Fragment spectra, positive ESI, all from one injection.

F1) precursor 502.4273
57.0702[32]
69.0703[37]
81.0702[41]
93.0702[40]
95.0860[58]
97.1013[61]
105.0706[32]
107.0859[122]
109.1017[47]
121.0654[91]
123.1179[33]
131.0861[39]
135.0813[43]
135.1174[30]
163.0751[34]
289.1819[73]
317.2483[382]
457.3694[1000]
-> Ion formula C32H56NO3+; adduct and structure open. Retention 8.8 min.

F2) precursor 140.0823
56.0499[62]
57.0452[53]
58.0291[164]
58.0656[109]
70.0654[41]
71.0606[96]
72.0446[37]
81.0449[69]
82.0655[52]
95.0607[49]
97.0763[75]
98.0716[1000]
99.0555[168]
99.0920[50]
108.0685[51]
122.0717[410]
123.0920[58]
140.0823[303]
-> C6H10N3O+; most likely C6H9N3O as [M+H]+. No structure assigned. Retention 10.0 min.
Peaks: 140.0823 C6H10N3O+ precursor | 122.0717 C6H8N3+ loss of H2O | 99.0555 C4H7N2O+ loss of C2H3N | 98.0716 C4H8N3+ loss of C2H2O | 97.0763 C5H9N2+ loss of HNCO | 95.0607 C5H7N2+ loss of CH3NO | 82.0655 C5H8N+ loss of CH2N2O | 81.0449 C4H5N2+ loss of C2H5NO | 71.0606 C3H7N2+ loss of C3H3NO | 70.0654 C4H8N+ loss of C2H2N2O | 58.0656 C3H8N+ loss of C3H2N2O | 58.0291 C2H4NO+ loss of C4H6N2 | 57.0452 C2H5N2+ loss of C4H5NO | 56.0499 C3H6N+ loss of C3H4N2O

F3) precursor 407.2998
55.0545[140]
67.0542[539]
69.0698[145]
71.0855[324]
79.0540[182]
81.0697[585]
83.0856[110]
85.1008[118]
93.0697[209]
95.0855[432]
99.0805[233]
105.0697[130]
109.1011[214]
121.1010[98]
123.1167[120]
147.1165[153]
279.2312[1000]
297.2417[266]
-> C21H43O7+; most likely C21H42O7 as [M+H]+. No structure assigned. Retention 5.6 min.
Peaks: 297.2417 C18H33O3+ loss of C3H10O4 | 279.2312 C18H31O2+ loss of C3H12O5 | 147.1165 C11H15+ | 123.1167 C9H15+ | 121.1010 C9H13+ | 109.1011 C8H13+ | 105.0697 C8H9+ | 99.0805 C6H11O+ | 95.0855 C7H11+ | 93.0697 C7H9+ | 85.1008 C6H13+ | 83.0856 C6H11+ | 81.0697 C6H9+ | 79.0540 C6H7+ | 71.0855 C5H11+ | 69.0698 C5H9+ | 67.0542 C5H7+ | 55.0545 C4H7+

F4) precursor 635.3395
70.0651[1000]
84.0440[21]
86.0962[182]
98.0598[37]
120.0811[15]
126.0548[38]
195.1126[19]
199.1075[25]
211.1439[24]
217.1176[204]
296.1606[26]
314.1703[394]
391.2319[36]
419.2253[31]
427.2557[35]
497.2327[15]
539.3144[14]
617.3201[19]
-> C30H47N6O9+; most likely C30H46N6O9 as [M+H]+. No structure assigned. Retention 4.1 min.
Candidates for C30H46N6O9 [M+H]+, with the chance of each: CC(C)CC(NC(=O)C1CCCN1C(=O)C1CCC(=O)N1)C(=O)N1CCCC1C(=O)N1CCCC1C(=O)NC(C(=O)O)C(C)O (in silico) (12%) | other (88%)
Peaks: 314.1703 C14H24N3O5+ | 217.1176 C9H17N2O4+ | 86.0962 C5H12N+ | 70.0651 C4H8N+

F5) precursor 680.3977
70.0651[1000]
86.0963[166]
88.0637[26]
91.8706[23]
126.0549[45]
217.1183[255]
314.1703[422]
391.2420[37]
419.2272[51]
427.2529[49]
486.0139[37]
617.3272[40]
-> Fragments with one fitting formula: 86.0963 C5H12N+, 70.0651 C4H8N+. Commonly read as 86.0963 (leucine or isoleucine immonium), 70.0651 (proline immonium), though other structures fit. Retention 4.2 min.

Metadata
Species: Mus musculus
MS platform: Q Exactive
Project: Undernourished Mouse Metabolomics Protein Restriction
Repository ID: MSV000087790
